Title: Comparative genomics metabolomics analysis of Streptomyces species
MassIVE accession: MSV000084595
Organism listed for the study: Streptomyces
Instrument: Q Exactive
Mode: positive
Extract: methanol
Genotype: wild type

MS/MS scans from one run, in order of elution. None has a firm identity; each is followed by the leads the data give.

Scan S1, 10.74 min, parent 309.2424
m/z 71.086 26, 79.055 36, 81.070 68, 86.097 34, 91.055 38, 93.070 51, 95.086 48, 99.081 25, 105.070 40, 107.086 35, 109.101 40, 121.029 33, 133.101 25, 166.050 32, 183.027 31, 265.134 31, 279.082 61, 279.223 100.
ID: By mass alone: 133.101 C10H13+, 109.101 C8H13+, 107.086 C8H11+, 105.070 C8H9+, 99.081 C6H11O+, 95.086 C7H11+, 93.070 C7H9+, 91.055 C7H7+, 86.097 C5H12N+, 81.070 C6H9+, 79.055 C6H7+, 71.086 C5H11+. Possible markers: 91.055 (benzyl or tropylium), 86.097 (leucine or isoleucine immonium). Formula: undetermined. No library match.

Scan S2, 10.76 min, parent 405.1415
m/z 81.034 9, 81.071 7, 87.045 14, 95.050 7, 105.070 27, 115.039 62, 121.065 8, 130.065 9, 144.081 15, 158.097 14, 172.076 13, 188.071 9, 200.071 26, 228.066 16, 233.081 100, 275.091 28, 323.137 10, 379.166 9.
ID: C21H22N2NaO5+; most likely C21H22N2O5 as [M+Na]+. No structure assigned. This scan alone may not settle the call.
Assigned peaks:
- 81.034: C5H5O+
- 81.071: C6H9+
- 87.045: C4H7O2+
- 95.050: C6H7O+
- 105.070: C8H9+
- 115.039: C5H7O3+
- 121.065: C8H9O+
- 130.065: C9H8N+
- 144.081: C10H10N+
- 158.097: C11H12N+
- 172.076: C11H10NO+
- 188.071: C11H10NO2+
- 200.071: C12H10NO2+
- 228.066: C13H10NO3+
- 233.081: C13H13O4+
- 275.091: C15H15O5+
- 323.137: C17H20N2NaO3+ (loss of C4H2O2)

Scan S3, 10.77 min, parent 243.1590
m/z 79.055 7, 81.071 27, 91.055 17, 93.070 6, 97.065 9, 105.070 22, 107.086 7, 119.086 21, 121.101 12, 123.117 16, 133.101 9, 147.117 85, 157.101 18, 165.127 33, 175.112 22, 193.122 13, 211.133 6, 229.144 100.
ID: Tentatively the lipid FA 12:2;O2 methyl ester (C13H22O4, [M+H]+).
Assigned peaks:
- 79.055: C6H7+
- 81.071: C6H9+
- 91.055: C7H7+
- 93.070: C7H9+
- 97.065: C6H9O+
- 105.070: C8H9+
- 107.086: C8H11+
- 119.086: C9H11+
- 121.101: C9H13+
- 123.117: C9H15+
- 133.101: C10H13+
- 147.117: C11H15+ (loss of C2H8O4)
- 157.101: C12H13+ (loss of CH10O4)
- 165.127: C11H17O+ (loss of C2H6O3)
- 175.112: C12H15O+ (loss of CH8O3)
- 193.122: C12H17O2+ (loss of CH6O2)
- 211.133: C12H19O3+ (loss of CH4O)
- 229.144: C12H21O4+ (loss of CH2)

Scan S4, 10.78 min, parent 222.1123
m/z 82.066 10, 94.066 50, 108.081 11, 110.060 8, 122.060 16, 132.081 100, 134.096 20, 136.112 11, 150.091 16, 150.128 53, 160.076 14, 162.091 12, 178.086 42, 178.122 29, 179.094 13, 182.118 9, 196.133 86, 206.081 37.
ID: Best ion formula, uncertain: C12H16NO3+.
Assigned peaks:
- 82.066: C5H8N+
- 94.066: C6H8N+
- 108.081: C7H10N+
- 110.060: C6H8NO+
- 122.060: C7H8NO+
- 132.081: C9H10N+ (loss of C3H6O3)
- 134.096: C9H12N+ (loss of C3H4O3)
- 136.112: C9H14N+ (loss of C3H2O3)
- 150.091: C9H12NO+ (loss of C3H4O2)
- 150.128: C10H16N+ (loss of C2O3)
- 160.076: C10H10NO+ (loss of C2H6O2)
- 162.091: C10H12NO+ (loss of C2H4O2)
- 178.086: C10H12NO2+ (loss of C2H4O)
- 178.122: C11H16NO+ (loss of CO2)
- 179.094: C10H13NO2+•
- 206.081: C11H12NO3+ (loss of CH4)

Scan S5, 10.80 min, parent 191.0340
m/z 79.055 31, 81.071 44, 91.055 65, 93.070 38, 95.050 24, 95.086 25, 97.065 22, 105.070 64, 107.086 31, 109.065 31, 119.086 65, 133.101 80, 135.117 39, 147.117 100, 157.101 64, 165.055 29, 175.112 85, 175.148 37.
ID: Composition C10H7O4+; not identified further. Possibly formed in the source. Some main peaks are unassigned, so the spectrum may be mixed.

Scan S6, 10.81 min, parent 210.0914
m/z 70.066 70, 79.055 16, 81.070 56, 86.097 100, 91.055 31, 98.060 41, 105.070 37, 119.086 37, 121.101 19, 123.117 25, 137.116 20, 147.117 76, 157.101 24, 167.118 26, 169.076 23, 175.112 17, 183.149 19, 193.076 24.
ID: Best ion formula, uncertain: C14H12NO+. This ion alone may not settle the call.

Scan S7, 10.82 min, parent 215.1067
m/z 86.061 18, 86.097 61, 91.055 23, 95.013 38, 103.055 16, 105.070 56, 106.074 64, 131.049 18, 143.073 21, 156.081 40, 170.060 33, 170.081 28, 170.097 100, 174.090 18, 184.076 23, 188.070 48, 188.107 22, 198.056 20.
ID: By mass alone: 170.097 C12H12N+, 156.081 C11H10N+, 105.070 C8H9+, 103.055 C8H7+, 95.013 C5H3O2+, 91.055 C7H7+, 86.097 C5H12N+. Possible markers: 91.055 (benzyl or tropylium). Formula: undetermined. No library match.

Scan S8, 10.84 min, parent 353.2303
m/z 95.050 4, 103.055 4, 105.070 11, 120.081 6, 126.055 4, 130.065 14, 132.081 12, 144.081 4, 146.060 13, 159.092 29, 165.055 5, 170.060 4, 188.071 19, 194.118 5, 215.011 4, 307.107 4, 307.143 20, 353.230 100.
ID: By mass alone: 159.092 C10H11N2+, 144.081 C10H10N+, 132.081 C9H10N+, 130.065 C9H8N+, 126.055 C6H8NO2+, 120.081 C8H10N+, 105.070 C8H9+, 103.055 C8H7+, 95.050 C6H7O+. Possible markers: 159.092 (tryptophan immonium), 130.065 (indole methylene), 120.081 (phenylalanine immonium). Formula: undetermined. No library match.

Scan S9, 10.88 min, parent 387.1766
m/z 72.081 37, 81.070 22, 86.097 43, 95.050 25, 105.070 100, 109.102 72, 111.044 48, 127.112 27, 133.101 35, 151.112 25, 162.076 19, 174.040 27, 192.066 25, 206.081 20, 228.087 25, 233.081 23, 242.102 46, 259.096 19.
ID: By mass alone: 174.040 C6H8NO5+, 151.112 C10H15O+, 133.101 C10H13+, 127.112 C8H15O+, 111.044 C6H7O2+, 109.102 C8H13+, 105.070 C8H9+, 95.050 C6H7O+, 86.097 C5H12N+, 81.070 C6H9+, 72.081 C4H10N+. Possible markers: 86.097 (leucine or isoleucine immonium). Formula: undetermined. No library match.

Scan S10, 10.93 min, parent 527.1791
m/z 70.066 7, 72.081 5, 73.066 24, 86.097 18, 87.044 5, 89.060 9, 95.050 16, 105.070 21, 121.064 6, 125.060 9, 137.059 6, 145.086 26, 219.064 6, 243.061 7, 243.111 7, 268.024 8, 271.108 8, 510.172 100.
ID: Best ion formula, uncertain: C28H28N2NaO7+. This ion alone may not settle the call.
Assigned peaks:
- 70.066: C4H8N+
- 72.081: C4H10N+
- 73.066: C4H9O+
- 86.097: C5H12N+
- 87.044: C4H7O2+
- 95.050: C6H7O+
- 105.070: C8H9+
- 121.064: C8H9O+
- 125.060: C7H9O2+
- 145.086: C7H13O3+
- 219.064: C10H12NaO4+
- 243.061: C9H11N2O6+
- 243.111: C12H16N2NaO2+
- 271.108: C15H15N2O3+

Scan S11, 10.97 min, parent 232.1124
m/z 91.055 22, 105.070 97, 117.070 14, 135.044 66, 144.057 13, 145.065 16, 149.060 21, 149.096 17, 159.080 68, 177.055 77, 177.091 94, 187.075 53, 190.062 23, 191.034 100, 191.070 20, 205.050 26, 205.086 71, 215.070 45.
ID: Formula: undetermined. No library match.

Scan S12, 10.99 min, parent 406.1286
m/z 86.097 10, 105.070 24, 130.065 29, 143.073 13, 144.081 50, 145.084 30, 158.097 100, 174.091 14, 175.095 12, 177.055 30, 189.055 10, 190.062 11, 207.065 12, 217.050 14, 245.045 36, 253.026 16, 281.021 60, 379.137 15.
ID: By mass alone: 158.097 C11H12N+, 144.081 C10H10N+, 130.065 C9H8N+, 105.070 C8H9+, 86.097 C5H12N+. Possible markers: 130.065 (indole methylene). Formula: undetermined. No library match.

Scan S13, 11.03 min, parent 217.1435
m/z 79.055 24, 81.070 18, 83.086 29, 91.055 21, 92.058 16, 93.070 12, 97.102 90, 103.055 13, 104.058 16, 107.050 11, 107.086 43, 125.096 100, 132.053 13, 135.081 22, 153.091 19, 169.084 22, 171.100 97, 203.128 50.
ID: Tentatively Dimethyl azelate, COC(=O)CCCCCCCC(=O)OC (C11H20O4, [M+H]+).
Ranked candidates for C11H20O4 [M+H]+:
- Dimethyl azelate, COC(=O)CCCCCCCC(=O)OC, p=68%
- 10-Methoxy-10-oxodecanoic acid, COC(=O)CCCCCCCCC(=O)O, p=4%
- none of these, p=28%
Assigned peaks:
- 79.055: C6H7+
- 81.070: C6H9+
- 83.086: C6H11+
- 91.055: C7H7+
- 93.070: C7H9+
- 97.102: C7H13+
- 103.055: C8H7+
- 107.050: C7H7O+
- 107.086: C8H11+
- 125.096: C8H13O+ (loss of C3H8O3)
- 135.081: C9H11O+ (loss of C2H10O3)
- 153.091: C9H13O2+ (loss of C2H8O2)
- 203.128: C10H19O4+ (loss of CH2)

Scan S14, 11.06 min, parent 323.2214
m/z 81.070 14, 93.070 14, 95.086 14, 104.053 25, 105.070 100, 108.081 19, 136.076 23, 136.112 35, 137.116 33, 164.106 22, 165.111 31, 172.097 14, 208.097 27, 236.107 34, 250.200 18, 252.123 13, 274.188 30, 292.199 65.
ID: Composition C19H31O4+; not identified further. This scan alone may not settle the call. Some main peaks are unassigned, so the spectrum may be mixed.

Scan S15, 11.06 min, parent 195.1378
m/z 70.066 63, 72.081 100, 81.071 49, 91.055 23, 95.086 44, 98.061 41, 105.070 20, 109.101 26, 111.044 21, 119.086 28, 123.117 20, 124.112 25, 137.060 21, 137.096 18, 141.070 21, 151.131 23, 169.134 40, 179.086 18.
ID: By mass alone: 137.096 C9H13O+, 137.060 C8H9O2+, 124.112 C8H14N+, 123.117 C9H15+, 119.086 C9H11+, 111.044 C6H7O2+, 109.101 C8H13+, 105.070 C8H9+, 95.086 C7H11+, 91.055 C7H7+, 81.071 C6H9+, 72.081 C4H10N+. Possible markers: 91.055 (benzyl or tropylium). Formula: undetermined. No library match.
